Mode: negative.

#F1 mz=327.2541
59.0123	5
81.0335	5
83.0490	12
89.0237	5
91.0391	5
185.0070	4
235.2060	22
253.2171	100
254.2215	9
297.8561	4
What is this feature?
Tentative formulas, best first: C19H35O4- (score 0.36, explains 28%). CE 27.5.

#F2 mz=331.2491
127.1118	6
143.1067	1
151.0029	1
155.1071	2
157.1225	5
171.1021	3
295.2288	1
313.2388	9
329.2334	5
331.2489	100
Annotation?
Losses from the precursor: H2O to 313.2388, 2 H2O to 295.2288. CE 27.5.

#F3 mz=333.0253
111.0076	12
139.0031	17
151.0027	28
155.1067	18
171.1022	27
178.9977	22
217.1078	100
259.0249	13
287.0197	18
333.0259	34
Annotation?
Tentative composition C15H9O9-. CE 27.5.

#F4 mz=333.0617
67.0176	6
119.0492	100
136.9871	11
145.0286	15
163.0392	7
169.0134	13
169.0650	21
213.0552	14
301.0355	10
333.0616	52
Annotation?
C16H13O8-; most likely C16H14O8 as [M-H]-. No structure assigned. CE 27.5.

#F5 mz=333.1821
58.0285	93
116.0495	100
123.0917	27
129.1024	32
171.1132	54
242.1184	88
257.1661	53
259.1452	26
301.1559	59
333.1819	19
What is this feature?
Losses from the precursor: CH4O to 301.1559, C3H9NO2 to 242.1184. CE 27.5.

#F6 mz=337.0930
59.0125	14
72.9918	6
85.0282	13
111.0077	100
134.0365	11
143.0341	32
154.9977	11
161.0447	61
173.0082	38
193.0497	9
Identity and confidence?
Unknown. CE 27.5.

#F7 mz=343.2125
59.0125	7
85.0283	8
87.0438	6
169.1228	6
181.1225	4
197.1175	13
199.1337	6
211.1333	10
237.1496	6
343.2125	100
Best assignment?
Tentative formulas, best first: C19H27N4O2- (score 0.37, explains 81%). CE 27.5.

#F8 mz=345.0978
138.0311	8
153.0547	6
165.0184	40
166.0262	9
179.0342	19
180.0419	10
193.0136	27	C9H5O5-
302.0795	14	C16H14O6-•
317.1028	100	C17H17O6-
318.1060	9
Annotation?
C18H17O7-; most likely C18H18O7 as [M-H]-. No structure assigned. CE 27.5.

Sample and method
Organism listed for the study: Polygonatum cyrtonema
MS platform: Q Exactive
Title: Reference metabolome of Polygonatum cyrtonema, several tissues, redundant spectra removed
